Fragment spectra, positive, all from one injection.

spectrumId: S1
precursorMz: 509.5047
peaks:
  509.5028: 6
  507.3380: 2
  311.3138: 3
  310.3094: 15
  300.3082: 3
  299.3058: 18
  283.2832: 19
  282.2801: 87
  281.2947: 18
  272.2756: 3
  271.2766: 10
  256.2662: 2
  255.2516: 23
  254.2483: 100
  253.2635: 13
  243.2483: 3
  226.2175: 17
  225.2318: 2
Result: [M+H]+ of C32H64N2O2; a weak lead is N-[2-(tetradecanoylamino)ethyl]hexadecanamide, CCCCCCCCCCCCCCCC(=O)NCCNC(=O)CCCCCCCCCCCCC or something close to it. Likely class: Fatty Acyls. Eluted at 670 s.
Candidates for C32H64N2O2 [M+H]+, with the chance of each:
- N-[2-(tetradecanoylamino)ethyl]hexadecanamide, CCCCCCCCCCCCCCCC(=O)NCCNC(=O)CCCCCCCCCCCCC 50%
- something else 50%
Assigned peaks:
- 253.2635 C16H33N2+
- 254.2483 C16H32NO+
- 281.2947 C18H37N2+
- 299.3058 C18H39N2O+
- 310.3094 C20H40NO+ (C12H25NO lost)
- 509.5028 C32H65N2O2+ precursor

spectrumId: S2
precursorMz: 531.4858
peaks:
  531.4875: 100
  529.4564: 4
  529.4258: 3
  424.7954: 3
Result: Composition C32H64N2NaO2+; not identified further. This ion alone may not settle the call. Eluted at 672 s.

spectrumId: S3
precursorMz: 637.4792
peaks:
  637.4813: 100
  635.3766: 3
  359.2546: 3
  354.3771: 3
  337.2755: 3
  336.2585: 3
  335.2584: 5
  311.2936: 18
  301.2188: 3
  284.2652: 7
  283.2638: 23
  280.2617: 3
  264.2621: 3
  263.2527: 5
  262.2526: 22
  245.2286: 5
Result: Ion formula probably C39H66NaO5+. This scan alone may not settle the call. Eluted at 674 s.

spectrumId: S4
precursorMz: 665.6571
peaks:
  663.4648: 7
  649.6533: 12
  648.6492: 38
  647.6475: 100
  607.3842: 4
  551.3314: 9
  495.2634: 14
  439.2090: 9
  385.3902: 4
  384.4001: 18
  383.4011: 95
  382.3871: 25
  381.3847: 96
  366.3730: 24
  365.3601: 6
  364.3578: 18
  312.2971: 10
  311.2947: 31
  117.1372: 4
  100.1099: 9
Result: Likely formula C42H84N2O3 ([M+H]+, ion C42H85N2O3+). Eluted at 681 s.

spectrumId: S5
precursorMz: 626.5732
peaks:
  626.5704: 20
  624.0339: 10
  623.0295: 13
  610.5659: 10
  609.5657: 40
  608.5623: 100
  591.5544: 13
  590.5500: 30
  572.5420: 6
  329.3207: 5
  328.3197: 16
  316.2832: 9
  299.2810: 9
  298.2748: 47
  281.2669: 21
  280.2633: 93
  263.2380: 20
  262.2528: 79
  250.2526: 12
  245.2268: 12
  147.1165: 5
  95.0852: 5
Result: A weak lead: Cer 38:1;O4, C38H75NO5, [M+H]+. Eluted at 690 s.
Assigned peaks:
- 95.0852 C7H11+
- 147.1165 C11H15+
- 245.2268 C18H29+
- 250.2526 C17H32N+
- 262.2528 C18H32N+
- 280.2633 C18H34NO+
- 298.2748 C18H36NO2+
- 316.2832 C18H38NO3+
- 328.3197 C20H42NO2+
- 590.5500 C38H72NO3+ (2 H2O lost)
- 608.5623 C38H74NO4+ (H2O lost)
- 626.5704 C38H76NO5+ precursor

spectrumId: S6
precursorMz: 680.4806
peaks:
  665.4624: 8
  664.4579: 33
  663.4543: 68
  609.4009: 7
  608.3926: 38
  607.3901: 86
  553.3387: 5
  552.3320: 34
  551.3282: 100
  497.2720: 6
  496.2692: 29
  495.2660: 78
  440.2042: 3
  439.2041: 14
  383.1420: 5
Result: [M+NH4]+ of C42H63O4P, probably Tris(2,4-di-tert-butylphenyl)phosphate, CC(C)(C)c1ccc(OP(=O)(Oc2ccc(C(C)(C)C)cc2C(C)(C)C)Oc2ccc(C(C)(C)C)cc2C(C)(C)C)c(C(C)(C)C)c1. Likely class: Organic phosphoric acids and derivatives. Eluted at 708 s.
Candidates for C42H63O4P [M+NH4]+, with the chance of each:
- Tris(2,4-di-tert-butylphenyl)phosphate, CC(C)(C)c1ccc(OP(=O)(Oc2ccc(C(C)(C)C)cc2C(C)(C)C)Oc2ccc(C(C)(C)C)cc2C(C)(C)C)c(C(C)(C)C)c1 80%
- something else 20%
Assigned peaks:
- 439.2041 C26H32O4P+
- 495.2660 C30H40O4P+ (C12H27N lost)
- 551.3282 C34H48O4P+ (C8H19N lost)
- 607.3901 C38H56O4P+ (C4H11N lost)
- 663.4543 C42H64O4P+ (NH3 lost)

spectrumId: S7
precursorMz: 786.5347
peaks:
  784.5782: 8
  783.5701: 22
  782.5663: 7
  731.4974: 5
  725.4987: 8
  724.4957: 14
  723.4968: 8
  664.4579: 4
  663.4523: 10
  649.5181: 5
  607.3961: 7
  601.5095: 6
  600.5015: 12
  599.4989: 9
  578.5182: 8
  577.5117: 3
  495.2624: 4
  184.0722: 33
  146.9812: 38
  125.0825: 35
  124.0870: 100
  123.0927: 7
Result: Low-mass fragments fit 125.0825 C5H9N4+, 124.0870 C6H10N3+. Eluted at 709 s.

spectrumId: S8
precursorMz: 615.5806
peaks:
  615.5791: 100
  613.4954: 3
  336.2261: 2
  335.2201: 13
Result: Ion formula probably C38H76N2NaO2+. This scan alone may not settle the call. Eluted at 711 s.

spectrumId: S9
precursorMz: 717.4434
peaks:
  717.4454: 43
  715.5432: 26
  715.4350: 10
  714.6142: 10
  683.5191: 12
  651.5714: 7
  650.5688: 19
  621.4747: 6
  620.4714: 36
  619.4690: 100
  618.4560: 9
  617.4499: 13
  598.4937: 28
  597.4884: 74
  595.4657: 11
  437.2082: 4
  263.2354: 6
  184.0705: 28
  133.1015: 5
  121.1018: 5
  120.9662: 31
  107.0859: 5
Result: Low-mass fragments fit 133.1015 C10H13+, 107.0859 C8H11+. Eluted at 717 s.

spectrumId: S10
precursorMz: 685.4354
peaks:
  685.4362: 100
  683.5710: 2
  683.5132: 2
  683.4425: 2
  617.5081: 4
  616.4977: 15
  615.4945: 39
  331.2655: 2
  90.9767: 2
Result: Ion formula probably C42H63NaO4P+. This ion alone may not settle the call. Eluted at 719 s.

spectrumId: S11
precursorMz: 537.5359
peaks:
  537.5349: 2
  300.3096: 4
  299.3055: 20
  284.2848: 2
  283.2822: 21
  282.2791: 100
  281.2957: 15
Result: [M+H]+ of C34H68N2O2; a weak lead is N-[2-(hexadecanoylamino)ethyl]hexadecanamide, CCCCCCCCCCCCCCCC(=O)NCCNC(=O)CCCCCCCCCCCCCCC or something close to it. Likely class: Fatty Acyls. Eluted at 720 s.
Candidates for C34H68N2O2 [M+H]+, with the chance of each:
- N-[2-(hexadecanoylamino)ethyl]hexadecanamide, CCCCCCCCCCCCCCCC(=O)NCCNC(=O)CCCCCCCCCCCCCCC 68%
- something else 32%
Assigned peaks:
- 281.2957 C18H37N2+
- 282.2791 C18H36NO+
- 299.3055 C18H39N2O+
- 537.5349 C34H69N2O2+ precursor

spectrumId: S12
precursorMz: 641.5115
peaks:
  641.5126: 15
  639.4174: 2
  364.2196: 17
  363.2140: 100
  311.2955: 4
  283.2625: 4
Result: Likely formula C39H70O5 ([M+Na]+, ion C39H70NaO5+). Likely class: Glycerolipids. This scan alone may not settle the call. Eluted at 723 s.
Assigned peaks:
- 283.2625 C18H35O2+
- 363.2140 C19H32NaO5+
- 641.5126 C39H70NaO5+ precursor

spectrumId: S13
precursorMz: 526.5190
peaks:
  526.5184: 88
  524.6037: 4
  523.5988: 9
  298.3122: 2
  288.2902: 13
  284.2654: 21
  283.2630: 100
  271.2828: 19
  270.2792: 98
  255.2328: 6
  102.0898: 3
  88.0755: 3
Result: Ion formula probably C33H68NO3+. This spectrum alone may not be enough to confirm it. Eluted at 730 s.
Assigned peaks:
- 270.2792 C17H36NO+
- 283.2630 C18H35O2+
- 288.2902 C17H38NO2+
- 526.5184 C33H68NO3+ precursor

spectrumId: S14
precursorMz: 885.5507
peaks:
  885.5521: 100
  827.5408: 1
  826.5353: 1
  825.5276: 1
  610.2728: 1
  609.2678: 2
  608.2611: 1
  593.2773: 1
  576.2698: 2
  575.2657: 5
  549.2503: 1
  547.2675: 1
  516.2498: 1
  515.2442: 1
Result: Likely formula C55H72N4O6 ([M+H]+, ion C55H73N4O6+). Likely class: Tetrapyrroles and derivatives. This scan alone may not settle the call. Eluted at 759 s.
Candidates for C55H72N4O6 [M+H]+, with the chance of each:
- C=CC1=C(C)C2=NC1=CC1=NC(=C(CC)C1=CO)C=c1[nH]c3c(c1C)C(=O)C(C(=O)OC)C=3C1=NC(=C2)C(C)C1CCC(=O)OCC=C(C)CCCC(C)CCCC(C)CCCC(C)C 30%
- C=CC1=C(C)C2=NC1=CC1=NC(=CC3=NC4=C(C5=NC(=C2)C(C)C5CCC(=O)OCC=C(C)CCCC(C)CCCC(C)CCCC(C)C)C(O)(C(=O)OC)C(=O)C4=C3C)C(CC)=C1C 5%
- C=CC1=C2C=C3N=C(C=c4[nH]c5c(c4C)C(=O)C(C(=O)OC)C=5C4=NC(=CC(=N2)C1=CO)C(C)C4CCC(=O)OCC=C(C)CCCC(C)CCCC(C)CCCC(C)C)C(CC)=C3C 3%
- something else 62%
Assigned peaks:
- 547.2675 C31H37N3O6+•
- 549.2503 C33H33N4O4+
- 575.2657 C35H35N4O4+
- 608.2611 C35H36N4O6+•
- 825.5276 C53H69N4O4+ (C2H4O2 lost)
- 885.5521 C55H73N4O6+ precursor

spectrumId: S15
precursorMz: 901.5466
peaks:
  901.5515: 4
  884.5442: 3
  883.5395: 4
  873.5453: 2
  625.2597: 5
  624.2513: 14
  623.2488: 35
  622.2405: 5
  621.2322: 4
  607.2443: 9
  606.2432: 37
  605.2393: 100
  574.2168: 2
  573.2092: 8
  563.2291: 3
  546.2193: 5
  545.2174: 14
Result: [M+H]+ of C55H72N4O7; a weak lead is C=Cc1c(C)c2cc3nc(c4c5[nH]c(cc6nc(cc1[nH]2)C(C=O)=C6CC)c(C)c5C(=O)C4(O)C(=O)OC)C(CCC(=O)OCC=C(C)CCCC(C)CCCC(C)CCCC(C)C)C3C or something close to it. Likely class: Tetrapyrroles and derivatives. Eluted at 760 s.
Candidates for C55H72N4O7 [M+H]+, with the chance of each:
- C=Cc1c(C)c2cc3nc(c4c5[nH]c(cc6nc(cc1[nH]2)C(C=O)=C6CC)c(C)c5C(=O)C4(O)C(=O)OC)C(CCC(=O)OCC=C(C)CCCC(C)CCCC(C)CCCC(C)C)C3C 52%
- something else 48%
Assigned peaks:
- 545.2174 C33H29N4O4+
- 605.2393 C35H33N4O6+
- 621.2322 C35H33N4O7+
- 623.2488 C35H35N4O7+
- 901.5515 C55H73N4O7+ precursor

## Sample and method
Source given for the study: food metagenome
Acquired on: maXis
Preparation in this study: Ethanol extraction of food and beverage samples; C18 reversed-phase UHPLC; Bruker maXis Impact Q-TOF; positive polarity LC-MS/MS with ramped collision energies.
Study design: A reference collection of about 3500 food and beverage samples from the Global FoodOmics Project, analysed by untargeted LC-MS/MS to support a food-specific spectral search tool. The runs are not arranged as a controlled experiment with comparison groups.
Material: food and beverage
Extract: ethanol
Method: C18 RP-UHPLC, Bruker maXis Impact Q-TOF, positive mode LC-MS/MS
Title: Global Foodomics dataset 3500
